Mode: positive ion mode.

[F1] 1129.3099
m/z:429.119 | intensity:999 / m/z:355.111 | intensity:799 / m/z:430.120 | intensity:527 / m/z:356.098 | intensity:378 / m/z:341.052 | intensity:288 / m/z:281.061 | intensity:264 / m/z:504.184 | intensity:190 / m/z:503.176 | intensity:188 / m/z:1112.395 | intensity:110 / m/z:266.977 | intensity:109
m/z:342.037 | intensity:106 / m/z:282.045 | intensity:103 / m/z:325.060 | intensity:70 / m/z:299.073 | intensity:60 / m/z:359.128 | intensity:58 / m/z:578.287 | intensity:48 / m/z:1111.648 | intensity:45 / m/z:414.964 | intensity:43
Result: Reads as siloxane background ion. This scan alone may not settle the call. Estimated probability 0.93. Retention time: 69.8 min.

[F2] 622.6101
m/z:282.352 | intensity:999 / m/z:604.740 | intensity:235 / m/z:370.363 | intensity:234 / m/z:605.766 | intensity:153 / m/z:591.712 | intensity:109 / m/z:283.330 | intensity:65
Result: Best ion formula, uncertain: C40H80NO3+. Retention time: 69.9 min.

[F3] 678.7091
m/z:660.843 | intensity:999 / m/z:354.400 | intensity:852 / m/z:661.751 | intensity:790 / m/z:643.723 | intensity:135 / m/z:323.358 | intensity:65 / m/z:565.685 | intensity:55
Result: Composition C45H92NO2+; not identified further. This scan alone may not settle the call. Some main peaks are unassigned, so the spectrum may be mixed. Retention time: 69.9 min.

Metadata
Sample origin: Homo sapiens
Mass spectrometer: LTQ Orbitrap Velos
Preparation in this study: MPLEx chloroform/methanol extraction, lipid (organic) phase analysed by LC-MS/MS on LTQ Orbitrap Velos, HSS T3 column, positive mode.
Run details: extract: MPLEx chloroform phase (lipids); treatment: icMERS-CoV infection; method: lipidomics, positive mode, HSS T3 column, LTQ Orbitrap Velos; time: 36 h; material: primary human microvascular endothelial cells
Title: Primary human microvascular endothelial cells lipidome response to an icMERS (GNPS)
Tags: omics, lipidomics, MERS-CoV
Accession: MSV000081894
